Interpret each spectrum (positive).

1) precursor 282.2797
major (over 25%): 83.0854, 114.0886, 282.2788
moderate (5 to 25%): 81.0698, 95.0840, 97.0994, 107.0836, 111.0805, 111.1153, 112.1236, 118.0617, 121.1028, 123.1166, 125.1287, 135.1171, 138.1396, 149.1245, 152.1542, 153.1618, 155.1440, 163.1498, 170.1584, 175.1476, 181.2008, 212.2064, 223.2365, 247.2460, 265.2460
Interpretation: Composition C18H36NO+; not identified further. May be an in-source fragment. Elutes at 6.0 min.

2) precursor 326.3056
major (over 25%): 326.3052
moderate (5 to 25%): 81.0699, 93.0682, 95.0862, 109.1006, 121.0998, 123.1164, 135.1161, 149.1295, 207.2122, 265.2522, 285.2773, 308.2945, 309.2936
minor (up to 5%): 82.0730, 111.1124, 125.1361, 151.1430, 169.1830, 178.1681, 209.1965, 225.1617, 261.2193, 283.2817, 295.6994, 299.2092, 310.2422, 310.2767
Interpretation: Composition C20H40NO2+; not identified further. Elutes at 5.5 min.

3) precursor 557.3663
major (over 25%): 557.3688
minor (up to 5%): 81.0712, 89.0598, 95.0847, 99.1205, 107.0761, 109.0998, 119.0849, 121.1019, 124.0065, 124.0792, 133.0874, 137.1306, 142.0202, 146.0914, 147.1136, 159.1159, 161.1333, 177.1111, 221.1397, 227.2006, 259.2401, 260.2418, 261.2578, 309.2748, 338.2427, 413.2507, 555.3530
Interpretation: Ion formula probably C28H54NaO9+. Elutes at 5.5 min.

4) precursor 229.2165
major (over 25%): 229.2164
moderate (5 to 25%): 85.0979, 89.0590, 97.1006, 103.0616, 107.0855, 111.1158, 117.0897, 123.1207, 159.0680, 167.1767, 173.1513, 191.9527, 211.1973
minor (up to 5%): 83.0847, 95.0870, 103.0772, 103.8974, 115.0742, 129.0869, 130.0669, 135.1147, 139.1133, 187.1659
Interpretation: Composition C14H29O2+; not identified further. Elutes at 5.8 min.

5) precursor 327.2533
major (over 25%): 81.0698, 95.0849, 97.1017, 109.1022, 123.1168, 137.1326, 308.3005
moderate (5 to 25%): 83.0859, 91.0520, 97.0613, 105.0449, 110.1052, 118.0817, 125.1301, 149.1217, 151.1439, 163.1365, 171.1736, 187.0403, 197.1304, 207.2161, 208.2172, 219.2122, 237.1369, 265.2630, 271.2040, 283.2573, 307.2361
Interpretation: Composition C19H35O4+; not identified further. Elutes at 5.3 min.

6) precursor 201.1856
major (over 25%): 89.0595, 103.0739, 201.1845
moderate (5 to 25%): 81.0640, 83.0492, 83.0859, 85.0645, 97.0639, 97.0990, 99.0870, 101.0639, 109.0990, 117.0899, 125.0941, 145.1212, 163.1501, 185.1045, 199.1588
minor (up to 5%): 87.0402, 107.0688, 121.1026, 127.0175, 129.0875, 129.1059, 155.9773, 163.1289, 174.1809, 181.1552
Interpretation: Composition C12H25O2+; not identified further. This scan alone may not settle the call. Elutes at 4.9 min.

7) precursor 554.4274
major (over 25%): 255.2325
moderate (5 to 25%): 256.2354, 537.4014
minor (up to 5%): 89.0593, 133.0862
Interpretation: Likely CCCCCCCCCCCCCC(=O)OCCOCCOCCOCCOCCOCCOCCO or a close isomer (C28H56O9, [M+NH4]+). Elutes at 5.2 min.
Peaks: 133.0862: C6H13O3+ | 255.2325: C16H31O2+ | 537.4014: C28H57O9+ loss of NH3
Chance of each structure for C28H56O9 [M+NH4]+: CCCCCCCCCCCCCC(=O)OCCOCCOCCOCCOCCOCCOCCO: 74% | not listed: 26%

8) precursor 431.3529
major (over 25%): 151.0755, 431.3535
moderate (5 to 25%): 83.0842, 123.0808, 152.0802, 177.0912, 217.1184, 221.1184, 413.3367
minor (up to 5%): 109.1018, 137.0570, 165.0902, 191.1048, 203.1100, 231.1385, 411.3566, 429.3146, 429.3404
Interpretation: Candidate ion formulas, none certain: C28H47O3+ (score 0.72, explains 42%). If C28H47O3+: peaks explained: 177.0912 C11H13O2+, 165.0902 C10H13O2+, 151.0755 C9H11O2+, 123.0808 C8H11O+. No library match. Elutes at 5.4 min.

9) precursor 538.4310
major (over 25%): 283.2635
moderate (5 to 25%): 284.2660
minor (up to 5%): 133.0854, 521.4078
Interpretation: Candidate ion formulas, none certain: C28H60NO8+ (score 0.77, explains 48%). Top candidate: [M+NH4]+ of C28H56O8. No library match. Elutes at 5.9 min.

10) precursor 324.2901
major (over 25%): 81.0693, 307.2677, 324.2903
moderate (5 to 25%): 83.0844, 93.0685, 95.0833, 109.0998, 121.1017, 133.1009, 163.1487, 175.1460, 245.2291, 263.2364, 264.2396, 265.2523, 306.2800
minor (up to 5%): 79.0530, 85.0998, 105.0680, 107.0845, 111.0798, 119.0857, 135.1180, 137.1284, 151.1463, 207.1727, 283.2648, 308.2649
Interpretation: Composition C20H38NO2+; not identified further. This scan alone may not settle the call. Elutes at 5.0 min.

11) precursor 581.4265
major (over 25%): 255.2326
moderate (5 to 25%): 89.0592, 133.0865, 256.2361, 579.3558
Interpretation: [M+H]+ of C30H60O10; a weak lead is CCCCCCCCCCCCCC(=O)OCCOCCOCCOCCOCCOCCOCCOCCO or something close to it. Elutes at 5.1 min.
Peaks: 89.0592: C4H9O2+ | 133.0865: C6H13O3+ | 255.2326: C16H31O2+
Chance of each structure for C30H60O10 [M+H]+: CCCCCCCCCCCCCC(=O)OCCOCCOCCOCCOCCOCCOCCOCCO: 68% | not listed: 32%

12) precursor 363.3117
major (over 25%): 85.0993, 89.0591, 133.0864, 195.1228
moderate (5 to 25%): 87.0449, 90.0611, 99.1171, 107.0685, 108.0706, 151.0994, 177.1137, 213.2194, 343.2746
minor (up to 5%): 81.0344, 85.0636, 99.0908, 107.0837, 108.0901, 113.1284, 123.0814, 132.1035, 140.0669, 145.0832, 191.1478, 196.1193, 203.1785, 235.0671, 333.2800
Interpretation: [M+H]+ of C20H42O5; a weak lead is 3,6,9,12-Tetraoxatetracosan-1-ol, CCCCCCCCCCCCOCCOCCOCCOCCO or something close to it. This scan alone may not settle the call. Elutes at 5.0 min.
Peaks: 81.0344: C5H5O+ | 87.0449: C4H7O2+ | 99.1171: C7H15+ | 195.1228: C8H19O5+
Chance of each structure for C20H42O5 [M+H]+: 3,6,9,12-Tetraoxatetracosan-1-ol, CCCCCCCCCCCCOCCOCCOCCOCCO: 36% | 2-[2-[2-[2-(3-methylundecoxy)ethoxy]ethoxy]ethoxy]ethanol, CCCCCCCCC(C)CCOCCOCCOCCOCCO: 4% | 2-[2-[2-[2-(3-ethyldecoxy)ethoxy]ethoxy]ethoxy]ethanol, CCCCCCCC(CC)CCOCCOCCOCCOCCO: 4% | 2-[2-[2-[2-(5-methylundecoxy)ethoxy]ethoxy]ethoxy]ethanol, CCCCCCC(C)CCCCOCCOCCOCCOCCO: 3% | 2-[2-[2-[2-(2-methylundecoxy)ethoxy]ethoxy]ethoxy]ethanol, CCCCCCCCCC(C)COCCOCCOCCOCCO: 3% | not listed: 50%

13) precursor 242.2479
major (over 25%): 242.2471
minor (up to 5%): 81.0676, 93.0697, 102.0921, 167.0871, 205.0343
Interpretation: Ion formula probably C15H32NO+. Elutes at 5.6 min.

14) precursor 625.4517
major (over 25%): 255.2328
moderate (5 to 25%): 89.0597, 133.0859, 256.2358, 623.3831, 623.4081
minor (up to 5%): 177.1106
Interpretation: Low-mass fragments fit 133.0859 C6H13O3+, 89.0597 C4H9O2+. No confident formula. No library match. Elutes at 5.1 min.

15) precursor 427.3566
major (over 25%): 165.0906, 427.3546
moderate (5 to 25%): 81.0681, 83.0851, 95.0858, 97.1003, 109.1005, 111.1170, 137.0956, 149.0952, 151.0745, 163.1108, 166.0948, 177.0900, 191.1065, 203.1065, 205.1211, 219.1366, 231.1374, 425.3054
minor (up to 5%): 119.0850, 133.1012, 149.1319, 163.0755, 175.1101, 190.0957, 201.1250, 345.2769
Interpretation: [M+H]+ of C29H46O2; a weak lead is CC(C)=CCCC(C)=CCCC(C)CCCC1(C)CCc2c(C)c(O)c(C)c(C)c2O1 or something close to it. Elutes at 6.0 min.
Peaks: 83.0851: C6H11+ | 95.0858: C7H11+ | 97.1003: C7H13+ | 109.1005: C8H13+ | 111.1170: C8H15+ | 119.0850: C9H11+ | 133.1012: C10H13+ | 137.0956: C9H13O+ | 149.0952: C10H13O+ | 151.0745: C9H11O2+ | 163.1108: C11H15O+ | 165.0906: C10H13O2+ | 177.0900: C11H13O2+ | 191.1065: C12H15O2+ | 203.1065: C13H15O2+ | 231.1374: C15H19O2+ | 345.2769: C23H37O2+ loss of C6H10 | 427.3546: precursor
Chance of each structure for C29H46O2 [M+H]+: CC(C)=CCCC(C)=CCCC(C)CCCC1(C)CCc2c(C)c(O)c(C)c(C)c2O1: 33% | not listed: 67%

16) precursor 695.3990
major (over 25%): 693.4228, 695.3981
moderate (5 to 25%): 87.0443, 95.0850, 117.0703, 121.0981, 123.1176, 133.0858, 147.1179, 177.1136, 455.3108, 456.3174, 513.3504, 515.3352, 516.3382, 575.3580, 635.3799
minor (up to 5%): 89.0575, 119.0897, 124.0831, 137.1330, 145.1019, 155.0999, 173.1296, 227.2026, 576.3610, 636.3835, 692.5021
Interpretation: Losses from the precursor: C6H12O6 to 515.3352. Low-mass fragments fit 137.1330 C10H17+, 133.0858 C6H13O3+, 117.0703 C9H9+, 95.0850 C7H11+, 87.0443 C4H7O2+. Commonly read as 133.0858 (polyethylene glycol unit), though other structures fit. No confident formula. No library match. Elutes at 5.5 min.

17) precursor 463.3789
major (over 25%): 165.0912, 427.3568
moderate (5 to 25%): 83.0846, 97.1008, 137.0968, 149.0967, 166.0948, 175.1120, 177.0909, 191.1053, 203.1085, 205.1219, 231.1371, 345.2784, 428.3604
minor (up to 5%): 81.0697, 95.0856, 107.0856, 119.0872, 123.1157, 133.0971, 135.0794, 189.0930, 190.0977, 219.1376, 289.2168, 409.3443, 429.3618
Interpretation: [M+H]+ of C29H50O4; a weak lead is Cc1c(C)c2c(c(C)c1O)CCC(C)(CCCC(C)CCCC(C)(O)CCCC(C)(C)O)O2 or something close to it. Elutes at 6.0 min.
Peaks: 83.0846: C6H11+ | 95.0856: C7H11+ | 97.1008: C7H13+ | 137.0968: C9H13O+ | 149.0967: C10H13O+ | 165.0912: C10H13O2+ | 175.1120: C12H15O+ | 177.0909: C11H13O2+ | 205.1219: C13H17O2+ | 219.1376: C14H19O2+ | 231.1371: C15H19O2+ | 289.2168: C19H29O2+ | 345.2784: C23H37O2+ | 427.3568: C29H47O2+ loss of 2 H2O
Chance of each structure for C29H50O4 [M+H]+: Cc1c(C)c2c(c(C)c1O)CCC(C)(CCCC(C)CCCC(C)(O)CCCC(C)(C)O)O2: 29% | CC1=C(C)C(=O)C(CCC(C)(O)CCCC(C)CCCC(C)CCCC(C)(C)O)=C(C)C1=O: 10% | Cc1c(C)c2c(c(C)c1O)CCC(C)(CCCC(C)CC(O)CC(C)CCCC(C)(C)O)O2: 9% | Cc1c(C)c2c(c(C)c1O)CC(O)C(C)(CCCC(C)CCCC(C)CCCC(C)CO)O2 (in silico): 4% | not listed: 48%

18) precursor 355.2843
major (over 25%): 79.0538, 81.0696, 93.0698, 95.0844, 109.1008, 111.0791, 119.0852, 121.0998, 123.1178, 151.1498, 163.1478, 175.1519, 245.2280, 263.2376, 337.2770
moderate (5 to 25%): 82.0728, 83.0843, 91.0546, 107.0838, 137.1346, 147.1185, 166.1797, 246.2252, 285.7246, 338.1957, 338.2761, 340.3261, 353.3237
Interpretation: Likely the lipid MG 18:2 (C21H38O4, [M+H]+). Elutes at 5.4 min.

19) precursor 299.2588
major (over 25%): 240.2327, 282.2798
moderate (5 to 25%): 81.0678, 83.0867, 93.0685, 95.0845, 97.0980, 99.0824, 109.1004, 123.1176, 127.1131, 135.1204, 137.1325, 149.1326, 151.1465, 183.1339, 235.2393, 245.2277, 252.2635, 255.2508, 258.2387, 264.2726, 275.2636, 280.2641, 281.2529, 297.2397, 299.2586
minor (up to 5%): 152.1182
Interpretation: Composition C18H35O3+; not identified further. Some main peaks are unassigned, so the spectrum may be mixed. Elutes at 5.1 min.

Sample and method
Sample origin: Homo sapiens
Mass spectrometer: maXis
Extract: 90% ethanol-water
Material: feces (swab extract)
Project: AMG Veg 500 09222016
